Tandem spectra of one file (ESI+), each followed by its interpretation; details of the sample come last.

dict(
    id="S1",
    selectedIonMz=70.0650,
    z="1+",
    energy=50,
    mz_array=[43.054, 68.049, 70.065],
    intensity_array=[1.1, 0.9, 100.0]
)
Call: Composition C4H8N+; not identified further. Eluted at 427 s.
Peak assignments: 43.054 = C3H7+ | 70.065 = C4H8N+ precursor

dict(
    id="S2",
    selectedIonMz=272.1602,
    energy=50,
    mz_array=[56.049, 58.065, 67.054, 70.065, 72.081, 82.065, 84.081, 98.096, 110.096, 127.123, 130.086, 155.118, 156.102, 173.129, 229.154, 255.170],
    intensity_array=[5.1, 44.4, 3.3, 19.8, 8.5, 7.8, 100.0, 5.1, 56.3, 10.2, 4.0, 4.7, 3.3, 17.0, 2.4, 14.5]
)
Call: Best ion formula, uncertain: C12H22N3O4+. The spectrum may be mixed. Eluted at 430 s.
Peak assignments: 56.049 = C3H6N+ | 58.065 = C3H8N+ | 70.065 = C4H8N+ | 72.081 = C4H10N+ | 82.065 = C5H8N+ | 84.081 = C5H10N+ | 98.096 = C6H12N+ | 110.096 = C7H12N+ | 127.123 = C7H15N2+ | 130.086 = C6H12NO2+ | 155.118 = C8H15N2O+ | 173.129 = C8H17N2O2+

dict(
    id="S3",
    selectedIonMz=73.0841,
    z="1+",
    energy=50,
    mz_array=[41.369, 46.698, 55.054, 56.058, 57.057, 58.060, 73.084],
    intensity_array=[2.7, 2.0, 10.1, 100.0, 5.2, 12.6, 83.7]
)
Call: Composition C4H10N+; not identified further. What was isolated is the M+1 isotope of that ion. Eluted at 422 s.

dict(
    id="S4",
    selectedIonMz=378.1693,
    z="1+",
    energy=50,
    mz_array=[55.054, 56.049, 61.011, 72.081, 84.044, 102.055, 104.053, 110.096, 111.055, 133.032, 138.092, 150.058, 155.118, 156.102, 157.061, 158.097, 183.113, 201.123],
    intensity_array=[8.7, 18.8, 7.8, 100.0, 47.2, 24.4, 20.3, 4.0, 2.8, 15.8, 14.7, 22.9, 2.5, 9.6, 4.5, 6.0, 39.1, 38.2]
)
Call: Tentatively Glu-Val-Met, CSCCC(NC(=O)C(NC(=O)C(N)CCC(=O)O)C(C)C)C(=O)O or a related isomer (C15H27N3O6S, [M+H]+). Eluted at 424 s.
Peak assignments: 55.054 = C4H7+ | 56.049 = C3H6N+ | 61.011 = C2H5S+ | 72.081 = C4H10N+ | 84.044 = C4H6NO+ | 102.055 = C4H8NO2+ | 104.053 = C4H10NS+ | 133.032 = C5H9O2S+ | 138.092 = C8H12NO+ | 150.058 = C5H12NO2S+ | 156.102 = C8H14NO2+ | 157.061 = C6H9N2O3+ | 158.097 = C11H12N+ | 183.113 = C9H15N2O2+ | 201.123 = C9H17N2O3+
Structure candidates for C15H27N3O6S [M+H]+, most likely first: Glu-Val-Met, CSCCC(NC(=O)C(NC(=O)C(N)CCC(=O)O)C(C)C)C(=O)O 0.52 | not listed 0.48

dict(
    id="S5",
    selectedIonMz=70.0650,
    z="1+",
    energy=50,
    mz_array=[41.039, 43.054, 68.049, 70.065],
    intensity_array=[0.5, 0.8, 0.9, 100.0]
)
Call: Composition C4H8N+; not identified further. Eluted at 431 s.
Peak assignments: 41.039 = C3H5+ | 43.054 = C3H7+ | 70.065 = C4H8N+ precursor

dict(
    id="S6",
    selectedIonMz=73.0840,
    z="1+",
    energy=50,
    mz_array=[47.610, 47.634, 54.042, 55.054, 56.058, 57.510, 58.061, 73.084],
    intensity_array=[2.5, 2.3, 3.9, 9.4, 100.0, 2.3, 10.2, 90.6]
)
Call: Composition C4H10N+; not identified further. What was isolated is the M+1 isotope of that ion. Eluted at 427 s.

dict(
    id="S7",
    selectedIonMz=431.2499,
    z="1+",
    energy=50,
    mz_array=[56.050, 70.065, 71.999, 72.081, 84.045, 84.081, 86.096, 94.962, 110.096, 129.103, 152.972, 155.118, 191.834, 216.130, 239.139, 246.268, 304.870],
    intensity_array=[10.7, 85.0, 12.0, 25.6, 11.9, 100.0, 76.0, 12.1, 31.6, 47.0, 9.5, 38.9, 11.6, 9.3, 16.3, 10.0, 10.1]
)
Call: Best ion formula, uncertain: C19H35N4O7+. Eluted at 424 s.
Peak assignments: 56.050 = C3H6N+ | 70.065 = C4H8N+ | 72.081 = C4H10N+ | 84.045 = C4H6NO+ | 84.081 = C5H10N+ | 86.096 = C5H12N+ | 110.096 = C7H12N+ | 129.103 = C6H13N2O+ | 155.118 = C8H15N2O+ | 239.139 = C12H19N2O3+

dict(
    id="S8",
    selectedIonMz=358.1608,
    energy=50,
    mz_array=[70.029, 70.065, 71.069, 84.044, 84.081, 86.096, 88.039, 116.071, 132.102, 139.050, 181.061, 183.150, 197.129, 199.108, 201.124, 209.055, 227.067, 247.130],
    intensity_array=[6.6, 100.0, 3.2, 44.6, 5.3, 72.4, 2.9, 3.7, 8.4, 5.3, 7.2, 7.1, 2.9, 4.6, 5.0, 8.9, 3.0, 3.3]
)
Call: Likely formula C15H23N3O7 ([M+H]+, ion C15H24N3O7+). Eluted at 429 s.
Peak assignments: 70.029 = C3H4NO+ | 70.065 = C4H8N+ | 84.044 = C4H6NO+ | 84.081 = C5H10N+ | 86.096 = C5H12N+ | 132.102 = C6H14NO2+ | 139.050 = C6H7N2O2+ | 181.061 = C8H9N2O3+ | 183.150 = C10H19N2O+ | 199.108 = C9H15N2O3+ | 209.055 = C9H9N2O4+
Structure candidates for C15H23N3O7 [M+H]+, most likely first: CCC(C)C(NC(=O)C(CC(=O)O)NC(=O)C1CCC(=O)N1)C(=O)O (in silico) 0.14 | not listed 0.86

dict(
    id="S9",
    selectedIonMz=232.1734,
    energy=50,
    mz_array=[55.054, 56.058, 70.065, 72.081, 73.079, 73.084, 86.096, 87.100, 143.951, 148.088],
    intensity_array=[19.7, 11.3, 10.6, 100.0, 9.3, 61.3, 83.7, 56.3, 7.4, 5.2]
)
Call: Tentatively ValylIsoleucine, CCC(C)C(NC(=O)C(N)C(C)C)C(=O)O or a related isomer (C11H22N2O3, [M+H]+). Class: Carboxylic acids and derivatives. What was isolated is the M+1 isotope of that ion. Eluted at 429 s.

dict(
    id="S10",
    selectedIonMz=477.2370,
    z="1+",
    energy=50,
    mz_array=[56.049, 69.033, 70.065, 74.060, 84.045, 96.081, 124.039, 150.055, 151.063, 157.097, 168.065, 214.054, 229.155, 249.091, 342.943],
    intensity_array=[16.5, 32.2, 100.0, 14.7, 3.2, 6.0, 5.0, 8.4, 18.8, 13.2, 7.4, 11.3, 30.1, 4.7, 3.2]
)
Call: Likely formula C20H36N4O7S ([M+H]+, ion C20H37N4O7S+). A better scan would help confirm this. Eluted at 429 s.
Peak assignments: 56.049 = C3H6N+ | 69.033 = C4H5O+ | 70.065 = C4H8N+ | 74.060 = C3H8NO+ | 96.081 = C6H10N+ | 124.039 = C6H6NO2+ | 150.055 = C8H8NO2+ | 151.063 = C8H9NO2+• | 157.097 = C7H13N2O2+ | 168.065 = C8H10NO3+ | 229.155 = C11H21N2O3+

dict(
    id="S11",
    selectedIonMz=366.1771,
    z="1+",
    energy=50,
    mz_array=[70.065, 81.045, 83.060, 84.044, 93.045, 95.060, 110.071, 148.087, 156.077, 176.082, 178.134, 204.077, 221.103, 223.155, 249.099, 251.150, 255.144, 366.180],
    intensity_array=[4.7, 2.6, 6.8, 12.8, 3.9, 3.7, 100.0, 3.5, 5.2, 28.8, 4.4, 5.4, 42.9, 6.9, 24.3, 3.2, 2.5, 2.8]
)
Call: Tentatively CC(C)C(NC(=O)C(Cc1cnc[nH]1)NC(=O)C(N)CCC(=O)O)C(=O)O or a related isomer (C16H25N5O6, [M+H-H2O]+). Class: Polypeptides. Eluted at 422 s.
Peak assignments: 70.065 = C4H8N+ | 83.060 = C4H7N2+ | 84.044 = C4H6NO+ | 110.071 = C5H8N3+ | 156.077 = C6H10N3O2+ | 176.082 = C9H10N3O+ | 178.134 = C10H16N3+ | 204.077 = C10H10N3O2+ | 221.103 = C10H13N4O2+ | 223.155 = C11H19N4O+ | 249.099 = C11H13N4O3+ | 366.180 = C16H24N5O5+ precursor
Structure candidates, most likely first: CC(C)C(NC(=O)C(Cc1cnc[nH]1)NC(=O)C1CCC(=O)N1)C(=O)O as [M+H]+ (in silico) 0.13 | CC(C)C(NC(=O)C(Cc1cnc[nH]1)NC(=O)C(N)CCC(=O)O)C(=O)O as [M+H-H2O]+ 0.12 | not listed 0.75

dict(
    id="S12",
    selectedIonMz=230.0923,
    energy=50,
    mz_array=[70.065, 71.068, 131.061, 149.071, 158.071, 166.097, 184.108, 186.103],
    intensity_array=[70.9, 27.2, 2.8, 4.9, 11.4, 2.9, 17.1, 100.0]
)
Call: Best ion formula, uncertain: C12H12N3O2+. The spectrum may be mixed. Eluted at 430 s.
Peak assignments: 70.065 = C4H8N+ | 149.071 = C8H9N2O+ | 158.071 = C9H8N3+ | 186.103 = C11H12N3+

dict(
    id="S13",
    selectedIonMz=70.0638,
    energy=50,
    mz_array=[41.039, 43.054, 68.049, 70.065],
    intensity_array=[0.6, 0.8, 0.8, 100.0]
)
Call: Best ion formula, uncertain: C4H8N+. Eluted at 432 s.
Peak assignments: 41.039 = C3H5+ | 43.054 = C3H7+ | 70.065 = C4H8N+ precursor

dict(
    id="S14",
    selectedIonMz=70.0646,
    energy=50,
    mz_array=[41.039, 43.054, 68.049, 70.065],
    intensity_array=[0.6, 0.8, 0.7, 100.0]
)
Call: Best ion formula, uncertain: C4H8N+. Eluted at 419 s.
Peak assignments: 41.039 = C3H5+ | 43.054 = C3H7+ | 70.065 = C4H8N+ precursor

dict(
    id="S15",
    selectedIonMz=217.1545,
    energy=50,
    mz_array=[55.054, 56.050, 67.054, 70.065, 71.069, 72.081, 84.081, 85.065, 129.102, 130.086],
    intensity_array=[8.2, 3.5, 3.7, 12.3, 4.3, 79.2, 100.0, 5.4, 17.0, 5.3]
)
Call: Likely formula C10H20N2O3 ([M+H]+, ion C10H21N2O3+). The spectrum may be mixed. Eluted at 425 s.
Peak assignments: 55.054 = C4H7+ | 70.065 = C4H8N+ | 72.081 = C4H10N+ | 84.081 = C5H10N+ | 85.065 = C5H9O+ | 129.102 = C6H13N2O+ | 130.086 = C6H12NO2+
Structure candidates for C10H20N2O3 [M+H]+, most likely first: Valylvaline, CC(C)C(N)C(=O)NC(C(=O)O)C(C)C 0.12 | not listed 0.88

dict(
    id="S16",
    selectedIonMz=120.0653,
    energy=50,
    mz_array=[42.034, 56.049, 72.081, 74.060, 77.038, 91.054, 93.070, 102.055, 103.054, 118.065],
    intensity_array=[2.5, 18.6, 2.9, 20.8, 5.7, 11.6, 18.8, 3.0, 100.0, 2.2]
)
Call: Composition C4H10NO3+; not identified further. The spectrum may be mixed. Eluted at 424 s.

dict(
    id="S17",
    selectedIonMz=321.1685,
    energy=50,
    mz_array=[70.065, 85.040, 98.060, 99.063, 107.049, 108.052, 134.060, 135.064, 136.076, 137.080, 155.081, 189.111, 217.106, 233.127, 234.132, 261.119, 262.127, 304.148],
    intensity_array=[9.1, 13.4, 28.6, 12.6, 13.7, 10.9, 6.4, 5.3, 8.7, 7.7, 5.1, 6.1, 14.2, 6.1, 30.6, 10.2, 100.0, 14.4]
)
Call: Probably not a sample metabolite as such: magnesium adduct ion, MgC12H29N2O4S+. The spectrum may be mixed. Eluted at 433 s.

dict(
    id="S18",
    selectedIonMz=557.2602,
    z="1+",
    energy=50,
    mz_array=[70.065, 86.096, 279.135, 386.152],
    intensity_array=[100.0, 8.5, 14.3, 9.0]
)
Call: Best ion formula, uncertain: C28H37N4O8+. Eluted at 432 s.
Peak assignments: 70.065 = C4H8N+ | 86.096 = C5H12N+ | 279.135 = C14H19N2O4+
Structure candidates for C14H18N2O4 [2M+H]+, most likely first: prolyltyrosine, O=C(O)C(Cc1ccc(O)cc1)NC(=O)C1CCCN1 0.30 | tyrosyl-proline, NC(Cc1ccc(O)cc1)C(=O)N1CCCC1C(=O)O 0.04 | not listed 0.66

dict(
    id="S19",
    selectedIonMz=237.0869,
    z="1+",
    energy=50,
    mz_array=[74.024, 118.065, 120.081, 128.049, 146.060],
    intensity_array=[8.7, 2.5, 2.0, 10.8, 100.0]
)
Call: Tentatively 3-(3-hydroxy-2-oxo-2,3-dihydro-1H-indol-3-yl)-alanine, NC(CC1(O)C(=O)Nc2ccccc21)C(=O)O or a related isomer (C11H12N2O4, [M+H]+). Eluted at 423 s.
Peak assignments: 74.024 = C2H4NO2+ | 128.049 = C9H6N+ | 146.060 = C9H8NO+
Structure candidates for C11H12N2O4 [M+H]+, most likely first: 3-(3-hydroxy-2-oxo-2,3-dihydro-1H-indol-3-yl)-alanine, NC(CC1(O)C(=O)Nc2ccccc21)C(=O)O 0.40 | not listed 0.60

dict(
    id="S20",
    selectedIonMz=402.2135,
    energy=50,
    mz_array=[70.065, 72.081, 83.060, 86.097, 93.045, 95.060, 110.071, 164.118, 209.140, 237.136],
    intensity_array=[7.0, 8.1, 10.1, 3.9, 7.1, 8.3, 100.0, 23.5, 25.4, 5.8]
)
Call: Likely CC(C)C(NC(=O)C(N)Cc1cnc[nH]1)C(=O)NC(Cc1ccccc1)C(=O)O or a close isomer (C20H27N5O4, [M+H]+). Eluted at 421 s.
Peak assignments: 70.065 = C4H8N+ | 72.081 = C4H10N+ | 83.060 = C4H7N2+ | 93.045 = C5H5N2+ | 95.060 = C5H7N2+ | 110.071 = C5H8N3+ | 164.118 = C9H14N3+ | 209.140 = C10H17N4O+
Structure candidates for C20H27N5O4 [M+H]+, most likely first: CC(C)C(NC(=O)C(N)Cc1cnc[nH]1)C(=O)NC(Cc1ccccc1)C(=O)O 0.76 | not listed 0.24

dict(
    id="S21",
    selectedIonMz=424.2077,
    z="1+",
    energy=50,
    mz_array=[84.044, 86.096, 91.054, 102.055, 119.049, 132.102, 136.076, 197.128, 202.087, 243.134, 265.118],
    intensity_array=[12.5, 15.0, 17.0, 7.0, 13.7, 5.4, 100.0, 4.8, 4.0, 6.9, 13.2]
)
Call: Tentatively Tyr-Ile-Glu, CCC(C)C(NC(=O)C(N)Cc1ccc(O)cc1)C(=O)NC(CCC(=O)O)C(=O)O or a related isomer (C20H29N3O7, [M+H]+). Class: Polypeptides. Eluted at 423 s.
Peak assignments: 84.044 = C4H6NO+ | 86.096 = C5H12N+ | 91.054 = C7H7+ | 102.055 = C4H8NO2+ | 119.049 = C8H7O+ | 132.102 = C6H14NO2+ | 136.076 = C8H10NO+ | 197.128 = C10H17N2O2+ | 243.134 = C11H19N2O4+ | 265.118 = C13H17N2O4+
Structure candidates for C20H29N3O7 [M+H]+, most likely first: Tyr-Leu-Glu, CC(C)CC(NC(=O)C(N)Cc1ccc(O)cc1)C(=O)NC(CCC(=O)O)C(=O)O 0.30 | Tyr-Ile-Glu, CCC(C)C(NC(=O)C(N)Cc1ccc(O)cc1)C(=O)NC(CCC(=O)O)C(=O)O 0.05 | Tyr-Glu-Leu, CC(C)CC(NC(=O)C(CCC(=O)O)NC(=O)C(N)Cc1ccc(O)cc1)C(=O)O 0.03 | not listed 0.62

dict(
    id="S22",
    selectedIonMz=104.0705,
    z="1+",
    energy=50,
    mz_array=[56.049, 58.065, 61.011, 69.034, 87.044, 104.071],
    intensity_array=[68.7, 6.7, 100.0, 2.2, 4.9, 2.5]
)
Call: Likely formula C4H9NO2 ([M+H]+, ion C4H10NO2+). Some main peaks are unassigned, so the spectrum may be mixed. The spectrum may be mixed. Eluted at 426 s.

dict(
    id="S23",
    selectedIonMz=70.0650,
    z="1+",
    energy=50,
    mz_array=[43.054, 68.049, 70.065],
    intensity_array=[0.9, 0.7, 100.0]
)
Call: Composition C4H8N+; not identified further. Eluted at 422 s.
Peak assignments: 43.054 = C3H7+ | 70.065 = C4H8N+ precursor

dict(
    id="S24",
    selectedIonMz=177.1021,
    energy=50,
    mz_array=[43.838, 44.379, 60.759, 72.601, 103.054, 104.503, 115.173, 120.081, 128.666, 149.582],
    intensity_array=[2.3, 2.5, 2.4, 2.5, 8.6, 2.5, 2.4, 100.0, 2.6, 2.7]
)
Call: Composition C10H13N2O+; not identified further. Possibly formed in the source. Eluted at 424 s.
Peak assignments: 103.054 = C8H7+ | 120.081 = C8H10N+

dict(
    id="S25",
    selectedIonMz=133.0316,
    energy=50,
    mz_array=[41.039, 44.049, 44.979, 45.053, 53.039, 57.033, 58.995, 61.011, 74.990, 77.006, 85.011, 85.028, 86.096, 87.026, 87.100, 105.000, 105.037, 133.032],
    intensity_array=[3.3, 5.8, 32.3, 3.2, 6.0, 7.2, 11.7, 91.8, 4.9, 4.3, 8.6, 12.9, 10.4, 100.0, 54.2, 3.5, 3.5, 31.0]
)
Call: Precursor loses CH2O2 to 87.026. Fragments with one fitting formula: 85.028 C4H5O2+, 57.033 C3H5O+, 53.039 C4H5+. Formula: undetermined. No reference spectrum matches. The spectrum may be mixed. Eluted at 428 s.

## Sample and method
Species: Escherichia coli
Acquired on: Thermo Orbitrap Exploris 240
Dose: 4x MIC
Material: culture supernatant
Strain: clinical isolate
Time: 2 h
Project: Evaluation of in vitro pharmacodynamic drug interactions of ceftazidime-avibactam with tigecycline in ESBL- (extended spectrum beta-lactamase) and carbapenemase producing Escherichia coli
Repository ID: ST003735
